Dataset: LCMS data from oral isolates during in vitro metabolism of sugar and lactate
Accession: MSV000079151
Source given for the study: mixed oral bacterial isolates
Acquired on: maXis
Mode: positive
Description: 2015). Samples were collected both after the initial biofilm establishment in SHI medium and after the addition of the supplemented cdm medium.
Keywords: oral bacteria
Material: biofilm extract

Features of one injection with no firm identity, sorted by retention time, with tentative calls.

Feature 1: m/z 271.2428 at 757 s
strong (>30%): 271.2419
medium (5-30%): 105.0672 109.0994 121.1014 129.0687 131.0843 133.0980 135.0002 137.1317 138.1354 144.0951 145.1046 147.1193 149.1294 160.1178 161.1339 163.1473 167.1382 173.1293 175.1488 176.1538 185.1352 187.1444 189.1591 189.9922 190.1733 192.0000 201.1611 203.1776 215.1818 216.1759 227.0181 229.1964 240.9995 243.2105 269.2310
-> Tentative composition C20H31+. This scan alone may not settle the call.

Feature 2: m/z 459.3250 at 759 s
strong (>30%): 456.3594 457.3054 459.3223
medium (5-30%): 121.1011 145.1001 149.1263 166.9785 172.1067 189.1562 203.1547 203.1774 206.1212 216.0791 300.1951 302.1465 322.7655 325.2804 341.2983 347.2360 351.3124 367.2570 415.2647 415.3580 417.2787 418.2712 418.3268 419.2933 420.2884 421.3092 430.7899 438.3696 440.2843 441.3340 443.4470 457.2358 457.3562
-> Mass differences fit C3H6 to 417.2787. By mass alone: 149.1263 C6H17N2O2+.

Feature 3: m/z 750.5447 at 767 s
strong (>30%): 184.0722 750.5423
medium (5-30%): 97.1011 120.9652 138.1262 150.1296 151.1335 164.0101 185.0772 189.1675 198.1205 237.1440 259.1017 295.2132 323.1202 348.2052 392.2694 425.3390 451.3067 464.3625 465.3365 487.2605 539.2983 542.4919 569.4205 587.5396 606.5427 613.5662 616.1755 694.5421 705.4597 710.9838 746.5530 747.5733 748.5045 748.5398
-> Tentative composition C41H78NNaO7P+. This ion alone may not settle the call.
